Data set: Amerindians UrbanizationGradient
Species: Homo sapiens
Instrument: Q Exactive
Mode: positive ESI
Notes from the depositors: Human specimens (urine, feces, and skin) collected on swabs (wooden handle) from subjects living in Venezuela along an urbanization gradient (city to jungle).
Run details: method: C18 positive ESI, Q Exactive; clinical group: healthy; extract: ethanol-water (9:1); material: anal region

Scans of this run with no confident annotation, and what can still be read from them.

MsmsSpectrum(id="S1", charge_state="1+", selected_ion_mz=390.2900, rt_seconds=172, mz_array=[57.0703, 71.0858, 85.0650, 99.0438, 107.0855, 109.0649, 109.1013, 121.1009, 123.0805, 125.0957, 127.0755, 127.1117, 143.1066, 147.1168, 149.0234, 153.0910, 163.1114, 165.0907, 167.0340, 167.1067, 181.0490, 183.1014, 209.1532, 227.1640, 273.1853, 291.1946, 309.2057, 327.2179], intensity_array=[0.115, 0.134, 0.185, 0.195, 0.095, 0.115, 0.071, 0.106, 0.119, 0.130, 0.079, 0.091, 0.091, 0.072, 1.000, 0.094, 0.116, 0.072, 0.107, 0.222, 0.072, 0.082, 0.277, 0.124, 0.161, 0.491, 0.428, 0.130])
Small ions: 147.1168 C11H15+, 109.1013 C8H13+, 107.0855 C8H11+, 71.0858 C5H11+, 57.0703 C4H9+.

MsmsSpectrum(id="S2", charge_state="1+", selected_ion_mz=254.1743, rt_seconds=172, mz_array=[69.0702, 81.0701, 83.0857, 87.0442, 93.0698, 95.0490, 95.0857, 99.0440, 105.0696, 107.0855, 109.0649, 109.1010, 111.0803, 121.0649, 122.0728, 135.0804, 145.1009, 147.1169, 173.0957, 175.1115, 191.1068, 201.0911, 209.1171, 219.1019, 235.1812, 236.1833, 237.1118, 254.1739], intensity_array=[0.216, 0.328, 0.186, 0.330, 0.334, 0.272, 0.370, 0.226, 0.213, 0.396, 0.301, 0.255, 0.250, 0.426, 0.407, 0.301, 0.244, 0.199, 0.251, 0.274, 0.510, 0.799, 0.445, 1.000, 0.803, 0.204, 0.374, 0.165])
C14H24NO3+; most likely C14H20O3 as [M+NH4]+. No structure assigned. (p = 0.91).
Peaks: 254.1739 C14H24NO3+ (precursor) | 209.1171 C12H17O3+ loss of C2H7N | 191.1068 C12H15O2+ loss of C2H9NO | 175.1115 C12H15O+ loss of C2H9NO2 | 173.0957 C12H13O+ loss of C2H11NO2 | 147.1169 C11H15+ | 145.1009 C11H13+ | 135.0804 C9H11O+ | 122.0728 C8H10O+• | 121.0649 C8H9O+ | 111.0803 C7H11O+ | 109.1010 C8H13+ | 109.0649 C7H9O+ | 107.0855 C8H11+ | 105.0696 C8H9+ | 99.0440 C5H7O2+ | 95.0857 C7H11+ | 95.0490 C6H7O+ | 93.0698 C7H9+ | 87.0442 C4H7O2+ | 83.0857 C6H11+ | 81.0701 C6H9+ | 69.0702 C5H9+

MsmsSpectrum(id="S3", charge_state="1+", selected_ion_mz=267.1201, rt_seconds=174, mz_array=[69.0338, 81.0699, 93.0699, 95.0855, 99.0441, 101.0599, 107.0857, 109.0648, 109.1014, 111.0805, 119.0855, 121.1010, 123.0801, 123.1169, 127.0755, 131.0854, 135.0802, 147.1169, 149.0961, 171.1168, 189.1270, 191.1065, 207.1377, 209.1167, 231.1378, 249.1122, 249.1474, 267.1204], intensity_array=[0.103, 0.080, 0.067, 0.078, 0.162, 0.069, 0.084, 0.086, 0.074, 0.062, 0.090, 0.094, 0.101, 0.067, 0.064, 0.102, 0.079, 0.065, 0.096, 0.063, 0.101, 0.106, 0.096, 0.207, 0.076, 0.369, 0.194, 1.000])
C12H20NaO5+; most likely C12H20O5 as [M+Na]+. No structure assigned. (p = 0.84).
Peaks: 267.1204 C12H20NaO5+ (precursor) | 209.1167 C12H17O3+ loss of H3NaO2 | 191.1065 C12H15O2+ loss of H5NaO3 | 149.0961 C10H13O+ | 147.1169 C11H15+ | 135.0802 C9H11O+ | 131.0854 C10H11+ | 127.0755 C7H11O2+ | 123.1169 C9H15+ | 123.0801 C8H11O+ | 119.0855 C9H11+ | 111.0805 C7H11O+ | 109.1014 C8H13+ | 109.0648 C7H9O+ | 107.0857 C8H11+ | 101.0599 C5H9O2+ | 99.0441 C5H7O2+ | 95.0855 C7H11+ | 93.0699 C7H9+ | 81.0699 C6H9+ | 69.0338 C4H5O+

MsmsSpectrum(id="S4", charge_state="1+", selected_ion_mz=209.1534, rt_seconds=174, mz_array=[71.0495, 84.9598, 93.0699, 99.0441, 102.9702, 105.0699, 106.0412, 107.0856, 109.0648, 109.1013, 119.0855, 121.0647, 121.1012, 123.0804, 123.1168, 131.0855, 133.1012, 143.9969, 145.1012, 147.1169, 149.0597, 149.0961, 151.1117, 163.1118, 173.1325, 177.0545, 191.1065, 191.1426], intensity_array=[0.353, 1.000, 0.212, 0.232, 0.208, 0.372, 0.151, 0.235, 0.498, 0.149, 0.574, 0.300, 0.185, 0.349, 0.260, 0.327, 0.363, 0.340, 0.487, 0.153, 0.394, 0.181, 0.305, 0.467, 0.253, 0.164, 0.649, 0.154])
The ion is C13H21O2+. (p = 1.00).
Peaks: 191.1426 C13H19O+ loss of H2O | 173.1325 C13H17+ loss of 2 H2O | 163.1118 C11H15O+ loss of C2H6O | 151.1117 C10H15O+ loss of C3H6O | 149.0961 C10H13O+ loss of C3H8O | 147.1169 C11H15+ loss of C2H6O2 | 145.1012 C11H13+ loss of C2H8O2 | 131.0855 C10H11+ loss of C3H10O2 | 123.1168 C9H15+ loss of C4H6O2 | 123.0804 C8H11O+ loss of C5H10O | 121.0647 C8H9O+ loss of C5H12O | 119.0855 C9H11+ loss of C4H10O2 | 109.1013 C8H13+ | 109.0648 C7H9O+ | 107.0856 C8H11+ | 106.0412 C7H6O+• | 105.0699 C8H9+ | 99.0441 C5H7O2+ | 93.0699 C7H9+ | 71.0495 C4H7O+

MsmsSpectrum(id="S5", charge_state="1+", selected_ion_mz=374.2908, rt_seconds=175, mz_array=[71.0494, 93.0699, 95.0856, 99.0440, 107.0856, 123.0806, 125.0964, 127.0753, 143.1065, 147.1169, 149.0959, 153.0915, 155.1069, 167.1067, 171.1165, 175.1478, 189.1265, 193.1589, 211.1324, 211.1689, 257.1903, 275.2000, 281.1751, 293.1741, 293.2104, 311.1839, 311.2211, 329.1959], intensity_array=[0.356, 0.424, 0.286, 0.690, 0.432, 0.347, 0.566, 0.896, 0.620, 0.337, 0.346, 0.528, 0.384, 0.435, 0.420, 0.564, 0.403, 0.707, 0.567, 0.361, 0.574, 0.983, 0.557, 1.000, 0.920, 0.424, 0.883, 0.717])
Ion formula probably C20H40NO5+. The call may need more than this one scan. (p = 0.56).
Peaks: 311.2211 C18H31O4+ loss of C2H9NO | 293.2104 C18H29O3+ loss of C2H11NO2 | 275.2000 C18H27O2+ loss of C2H13NO3 | 257.1903 C18H25O+ | 211.1689 C13H23O2+ | 193.1589 C13H21O+ | 189.1265 C13H17O+ | 175.1478 C13H19+ | 171.1165 C13H15+ | 167.1067 C10H15O2+ | 155.1069 C9H15O2+ | 153.0915 C9H13O2+ | 149.0959 C10H13O+ | 147.1169 C11H15+ | 143.1065 C8H15O2+ | 127.0753 C7H11O2+ | 125.0964 C8H13O+ | 123.0806 C8H11O+ | 107.0856 C8H11+ | 99.0440 C5H7O2+ | 95.0856 C7H11+ | 93.0699 C7H9+ | 71.0494 C4H7O+

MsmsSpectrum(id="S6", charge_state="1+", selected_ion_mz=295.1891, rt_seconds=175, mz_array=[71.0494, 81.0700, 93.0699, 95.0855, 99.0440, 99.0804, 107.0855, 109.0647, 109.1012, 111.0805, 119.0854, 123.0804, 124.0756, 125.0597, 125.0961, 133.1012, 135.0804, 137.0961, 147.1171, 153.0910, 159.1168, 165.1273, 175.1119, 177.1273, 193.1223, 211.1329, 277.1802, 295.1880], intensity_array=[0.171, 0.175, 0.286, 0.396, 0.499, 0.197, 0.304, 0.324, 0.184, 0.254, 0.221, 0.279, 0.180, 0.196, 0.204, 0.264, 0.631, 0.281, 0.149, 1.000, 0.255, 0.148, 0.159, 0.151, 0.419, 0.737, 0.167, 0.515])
Neutral losses: H2O to 277.1802. Tentative formulas, best first: C17H27O4+ (score 0.88, explains 96%). The first would be C17H26O4 as [M+H]+. Assuming C17H27O4+: assigned ions: 277.1802 C17H25O3+, 211.1329 C12H19O3+, 193.1223 C12H17O2+, 177.1273 C12H17O+, 175.1119 C12H15O+, 165.1273 C11H17O+, 159.1168 C12H15+, 153.0910 C9H13O2+, 147.1171 C11H15+, 137.0961 C9H13O+, 135.0804 C9H11O+, 125.0961 C8H13O+, 125.0597 C7H9O2+, 123.0804 C8H11O+, 119.0854 C9H11+, 111.0805 C7H11O+, 109.1012 C8H13+, 109.0647 C7H9O+, 107.0855 C8H11+, 99.0804 C6H11O+, 99.0440 C5H7O2+, 95.0855 C7H11+, 93.0699 C7H9+, 81.0700 C6H9+, 71.0494 C4H7O+. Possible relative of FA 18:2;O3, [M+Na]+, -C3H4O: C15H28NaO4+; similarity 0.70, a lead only.

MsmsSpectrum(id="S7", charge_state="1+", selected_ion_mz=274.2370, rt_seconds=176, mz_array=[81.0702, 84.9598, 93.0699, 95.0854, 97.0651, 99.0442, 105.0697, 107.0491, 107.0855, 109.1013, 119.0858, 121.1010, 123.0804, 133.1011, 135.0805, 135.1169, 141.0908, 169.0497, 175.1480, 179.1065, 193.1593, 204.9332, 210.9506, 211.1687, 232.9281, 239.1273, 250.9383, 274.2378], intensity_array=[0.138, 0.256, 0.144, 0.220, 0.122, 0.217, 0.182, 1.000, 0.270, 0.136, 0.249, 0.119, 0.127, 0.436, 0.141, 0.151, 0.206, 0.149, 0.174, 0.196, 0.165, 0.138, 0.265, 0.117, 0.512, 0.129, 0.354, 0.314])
Ion formula probably C15H32NO3+. This ion alone may not settle the call. (p = 0.71).
Peaks: 274.2378 C15H32NO3+ (precursor) | 211.1687 C13H23O2+ loss of C2H9NO | 193.1593 C13H21O+ loss of C2H11NO2 | 175.1480 C13H19+ loss of C2H13NO3 | 141.0908 C8H13O2+ | 135.1169 C10H15+ | 135.0805 C9H11O+ | 123.0804 C8H11O+ | 119.0858 C9H11+ | 109.1013 C8H13+ | 107.0855 C8H11+ | 107.0491 C7H7O+ | 105.0697 C8H9+ | 99.0442 C5H7O2+ | 97.0651 C6H9O+ | 95.0854 C7H11+ | 93.0699 C7H9+ | 81.0702 C6H9+

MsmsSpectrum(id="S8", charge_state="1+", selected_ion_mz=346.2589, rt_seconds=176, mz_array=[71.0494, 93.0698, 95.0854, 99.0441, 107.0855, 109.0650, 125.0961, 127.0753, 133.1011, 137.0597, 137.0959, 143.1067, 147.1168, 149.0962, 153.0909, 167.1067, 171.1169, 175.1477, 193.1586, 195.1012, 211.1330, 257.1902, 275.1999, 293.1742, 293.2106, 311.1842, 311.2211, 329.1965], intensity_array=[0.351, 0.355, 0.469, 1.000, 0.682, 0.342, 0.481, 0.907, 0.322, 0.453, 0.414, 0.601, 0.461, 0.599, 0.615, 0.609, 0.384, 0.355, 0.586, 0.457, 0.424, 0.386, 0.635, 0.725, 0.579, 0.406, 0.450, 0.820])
C18H36NO5+; most likely C18H32O5 as [M+NH4]+. No structure assigned. (p = 0.87).
Peaks: 311.2211 C18H31O4+ loss of H2O + NH3 | 293.2106 C18H29O3+ loss of 2 H2O + NH3 | 275.1999 C18H27O2+ loss of H9NO3 | 257.1902 C18H25O+ loss of H11NO4 | 175.1477 C13H19+ | 171.1169 C13H15+ | 167.1067 C10H15O2+ | 153.0909 C9H13O2+ | 149.0962 C10H13O+ | 147.1168 C11H15+ | 143.1067 C8H15O2+ | 137.0959 C9H13O+ | 137.0597 C8H9O2+ | 127.0753 C7H11O2+ | 125.0961 C8H13O+ | 109.0650 C7H9O+ | 107.0855 C8H11+ | 99.0441 C5H7O2+ | 95.0854 C7H11+ | 93.0698 C7H9+ | 71.0494 C4H7O+

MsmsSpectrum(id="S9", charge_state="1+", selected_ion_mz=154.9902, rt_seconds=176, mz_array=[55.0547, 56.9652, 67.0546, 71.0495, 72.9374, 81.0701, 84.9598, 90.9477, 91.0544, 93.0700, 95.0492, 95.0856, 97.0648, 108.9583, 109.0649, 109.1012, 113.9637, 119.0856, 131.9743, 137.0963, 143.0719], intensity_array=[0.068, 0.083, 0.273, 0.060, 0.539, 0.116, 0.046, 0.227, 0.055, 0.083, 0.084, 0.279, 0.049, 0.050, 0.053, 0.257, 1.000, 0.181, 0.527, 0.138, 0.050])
Reads as iron adduct ion (FeC4H7N2O+). (p = 0.95)

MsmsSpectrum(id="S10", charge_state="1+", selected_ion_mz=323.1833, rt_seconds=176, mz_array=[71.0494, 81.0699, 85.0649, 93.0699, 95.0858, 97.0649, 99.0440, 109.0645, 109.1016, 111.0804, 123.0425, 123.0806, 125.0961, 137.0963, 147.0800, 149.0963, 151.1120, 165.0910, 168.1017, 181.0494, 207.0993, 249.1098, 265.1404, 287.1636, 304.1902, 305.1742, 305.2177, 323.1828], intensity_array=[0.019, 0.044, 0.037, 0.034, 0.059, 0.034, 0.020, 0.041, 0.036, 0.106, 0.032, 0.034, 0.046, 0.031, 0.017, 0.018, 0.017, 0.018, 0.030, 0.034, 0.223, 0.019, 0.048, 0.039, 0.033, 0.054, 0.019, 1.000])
Neutral losses: H2O to 305.1742, 2 H2O to 287.1636. Small ions: 151.1120 C10H15O+, 109.1016 C8H13+, 95.0858 C7H11+, 93.0699 C7H9+, 81.0699 C6H9+.

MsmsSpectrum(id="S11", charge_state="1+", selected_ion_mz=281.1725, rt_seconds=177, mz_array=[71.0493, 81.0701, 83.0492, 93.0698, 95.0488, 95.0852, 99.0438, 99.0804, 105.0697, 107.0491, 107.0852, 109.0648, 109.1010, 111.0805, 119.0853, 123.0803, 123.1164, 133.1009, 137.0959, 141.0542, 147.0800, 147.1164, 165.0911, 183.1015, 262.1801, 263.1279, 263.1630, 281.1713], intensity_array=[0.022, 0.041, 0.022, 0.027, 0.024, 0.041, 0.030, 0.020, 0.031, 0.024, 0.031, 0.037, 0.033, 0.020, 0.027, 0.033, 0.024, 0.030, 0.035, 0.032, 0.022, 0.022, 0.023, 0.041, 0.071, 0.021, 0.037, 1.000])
Neutral losses: H2O to 263.1630. Small ions: 147.1164 C11H15+, 123.1164 C9H15+, 109.1010 C8H13+, 107.0852 C8H11+, 95.0852 C7H11+, 81.0701 C6H9+.

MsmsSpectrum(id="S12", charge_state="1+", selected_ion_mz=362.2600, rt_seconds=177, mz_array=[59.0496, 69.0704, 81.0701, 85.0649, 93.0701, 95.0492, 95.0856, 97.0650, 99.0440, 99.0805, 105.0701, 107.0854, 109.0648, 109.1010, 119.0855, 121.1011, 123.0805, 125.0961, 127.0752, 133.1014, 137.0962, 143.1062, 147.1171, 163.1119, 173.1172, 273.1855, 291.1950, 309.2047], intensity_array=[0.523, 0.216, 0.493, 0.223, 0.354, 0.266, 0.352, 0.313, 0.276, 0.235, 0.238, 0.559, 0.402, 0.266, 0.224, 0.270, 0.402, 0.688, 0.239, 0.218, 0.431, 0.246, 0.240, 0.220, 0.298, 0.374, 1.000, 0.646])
Small ions: 147.1171 C11H15+, 119.0855 C9H11+, 109.1010 C8H13+, 107.0854 C8H11+, 105.0701 C8H9+, 95.0856 C7H11+, 93.0701 C7H9+, 81.0701 C6H9+, 69.0704 C5H9+, 59.0496 C3H7O+.

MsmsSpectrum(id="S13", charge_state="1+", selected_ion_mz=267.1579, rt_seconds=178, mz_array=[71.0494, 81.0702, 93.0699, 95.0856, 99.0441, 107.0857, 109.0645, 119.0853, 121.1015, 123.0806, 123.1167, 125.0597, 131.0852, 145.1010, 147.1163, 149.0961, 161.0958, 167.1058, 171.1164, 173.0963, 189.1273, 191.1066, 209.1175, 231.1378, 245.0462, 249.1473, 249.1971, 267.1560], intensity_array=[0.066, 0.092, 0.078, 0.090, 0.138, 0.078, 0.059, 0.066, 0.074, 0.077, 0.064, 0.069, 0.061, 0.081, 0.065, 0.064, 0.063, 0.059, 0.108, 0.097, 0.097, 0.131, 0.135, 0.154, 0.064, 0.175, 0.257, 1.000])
Neutral losses: H2O to 249.1473, 2 H2O to 231.1378. Small ions: 147.1163 C11H15+, 145.1010 C11H13+, 131.0852 C10H11+, 123.1167 C9H15+, 119.0853 C9H11+, 107.0857 C8H11+, 95.0856 C7H11+, 93.0699 C7H9+, 81.0702 C6H9+.

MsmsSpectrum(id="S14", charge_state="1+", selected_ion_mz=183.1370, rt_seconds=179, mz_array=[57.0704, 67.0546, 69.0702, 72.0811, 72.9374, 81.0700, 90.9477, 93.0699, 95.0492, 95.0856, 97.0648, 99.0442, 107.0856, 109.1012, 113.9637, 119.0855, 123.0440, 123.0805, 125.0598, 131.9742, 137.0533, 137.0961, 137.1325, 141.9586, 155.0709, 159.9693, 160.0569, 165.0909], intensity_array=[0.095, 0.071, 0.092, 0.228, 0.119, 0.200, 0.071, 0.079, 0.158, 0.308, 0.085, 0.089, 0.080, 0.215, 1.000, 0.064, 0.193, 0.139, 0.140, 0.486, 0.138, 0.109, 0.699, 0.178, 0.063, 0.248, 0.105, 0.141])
C11H19O2+; most likely C11H18O2 as [M+H]+. No structure assigned. Some main peaks are unassigned, so the spectrum may be mixed.

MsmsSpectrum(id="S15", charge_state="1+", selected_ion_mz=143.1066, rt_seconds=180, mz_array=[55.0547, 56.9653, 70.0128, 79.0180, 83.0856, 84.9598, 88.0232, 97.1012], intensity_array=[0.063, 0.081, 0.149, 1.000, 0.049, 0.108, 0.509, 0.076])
C8H15O2+; most likely C8H14O2 as [M+H]+. No structure assigned. Some main peaks are unassigned, so the spectrum may be mixed.

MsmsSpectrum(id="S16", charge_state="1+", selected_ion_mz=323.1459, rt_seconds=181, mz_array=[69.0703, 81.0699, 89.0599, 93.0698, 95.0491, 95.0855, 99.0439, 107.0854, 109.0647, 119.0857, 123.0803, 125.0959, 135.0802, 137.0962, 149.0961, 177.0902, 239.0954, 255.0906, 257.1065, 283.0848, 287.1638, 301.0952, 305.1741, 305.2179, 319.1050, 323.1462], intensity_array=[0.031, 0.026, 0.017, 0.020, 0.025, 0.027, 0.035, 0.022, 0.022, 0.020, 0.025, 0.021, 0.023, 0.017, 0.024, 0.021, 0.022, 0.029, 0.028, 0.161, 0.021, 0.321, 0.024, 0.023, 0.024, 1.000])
Ion formula probably C15H24NaO6+. This ion alone may not settle the call.

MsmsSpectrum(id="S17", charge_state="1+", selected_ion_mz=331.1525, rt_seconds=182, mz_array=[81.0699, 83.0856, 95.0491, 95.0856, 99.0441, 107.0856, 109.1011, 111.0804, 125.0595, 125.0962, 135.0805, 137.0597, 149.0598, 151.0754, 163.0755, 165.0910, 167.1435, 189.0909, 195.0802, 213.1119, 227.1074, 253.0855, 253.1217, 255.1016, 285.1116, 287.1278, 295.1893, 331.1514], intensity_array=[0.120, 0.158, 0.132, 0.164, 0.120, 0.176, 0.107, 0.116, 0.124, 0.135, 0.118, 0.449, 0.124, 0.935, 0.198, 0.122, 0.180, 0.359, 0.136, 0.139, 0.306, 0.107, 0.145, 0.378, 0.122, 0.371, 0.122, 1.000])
Neutral losses: C2H6O to 285.1116. Tentative formulas, best first: C19H23O5+ (score 0.90, explains 100%). Assuming C19H23O5+: main product ions: 287.1278 C17H19O4+, 285.1116 C17H17O4+, 255.1016 C16H15O3+, 253.1217 C17H17O2+, 253.0855 C16H13O3+, 227.1074 C15H15O2+, 213.1119 C11H17O4+, 195.0802 C14H11O+, 189.0909 C12H13O2+, 167.1435 C11H19O+, 165.0910 C10H13O2+, 163.0755 C10H11O2+, 151.0754 C9H11O2+, 149.0598 C9H9O2+, 137.0597 C8H9O2+, 135.0805 C9H11O+, 125.0962 C8H13O+, 125.0595 C7H9O2+, 111.0804 C7H11O+, 109.1011 C8H13+, 107.0856 C8H11+, 99.0441 C5H7O2+, 95.0856 C7H11+, 95.0491 C6H7O+, 83.0856 C6H11+, 81.0699 C6H9+. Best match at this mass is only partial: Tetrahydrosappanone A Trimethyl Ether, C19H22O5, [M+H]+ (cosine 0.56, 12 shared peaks).

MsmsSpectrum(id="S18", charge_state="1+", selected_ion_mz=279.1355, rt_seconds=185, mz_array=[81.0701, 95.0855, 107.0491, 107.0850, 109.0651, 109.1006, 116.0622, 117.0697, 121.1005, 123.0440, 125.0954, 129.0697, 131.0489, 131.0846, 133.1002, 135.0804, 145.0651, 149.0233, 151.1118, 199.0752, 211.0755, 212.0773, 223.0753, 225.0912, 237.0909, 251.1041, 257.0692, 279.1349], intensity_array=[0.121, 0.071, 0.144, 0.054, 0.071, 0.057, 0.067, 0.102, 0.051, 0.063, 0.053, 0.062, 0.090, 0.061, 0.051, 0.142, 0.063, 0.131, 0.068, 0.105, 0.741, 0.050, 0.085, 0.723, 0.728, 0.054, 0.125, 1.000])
Small ions: 129.0697 C10H9+, 117.0697 C9H9+, 109.1006 C8H13+, 107.0850 C8H11+, 95.0855 C7H11+, 81.0701 C6H9+. Tentative formulas, best first: C11H23N2O4S+ (score 0.09, explains 95%).

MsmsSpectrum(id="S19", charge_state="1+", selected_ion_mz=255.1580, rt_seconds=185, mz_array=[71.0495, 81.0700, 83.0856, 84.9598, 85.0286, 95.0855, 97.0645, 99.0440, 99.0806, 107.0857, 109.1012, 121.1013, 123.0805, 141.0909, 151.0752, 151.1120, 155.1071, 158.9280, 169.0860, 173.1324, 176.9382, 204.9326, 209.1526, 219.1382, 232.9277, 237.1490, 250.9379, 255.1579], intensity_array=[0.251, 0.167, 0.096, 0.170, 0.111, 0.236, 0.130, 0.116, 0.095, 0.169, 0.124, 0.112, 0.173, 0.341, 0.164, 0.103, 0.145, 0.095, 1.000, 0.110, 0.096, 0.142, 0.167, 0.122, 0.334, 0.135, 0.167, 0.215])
C14H23O4+; most likely C14H22O4 as [M+H]+. No structure assigned. (p = 0.75).
Peaks: 255.1579 C14H23O4+ (precursor) | 237.1490 C14H21O3+ loss of H2O | 219.1382 C14H19O2+ loss of 2 H2O | 209.1526 C13H21O2+ loss of CH2O2 | 173.1324 C13H17+ loss of CH6O4 | 169.0860 C9H13O3+ loss of C5H10O | 155.1071 C9H15O2+ | 151.1120 C10H15O+ | 151.0752 C9H11O2+ | 141.0909 C8H13O2+ | 123.0805 C8H11O+ | 109.1012 C8H13+ | 107.0857 C8H11+ | 99.0806 C6H11O+ | 99.0440 C5H7O2+ | 97.0645 C6H9O+ | 95.0855 C7H11+ | 85.0286 C4H5O2+ | 83.0856 C6H11+ | 81.0700 C6H9+ | 71.0495 C4H7O+
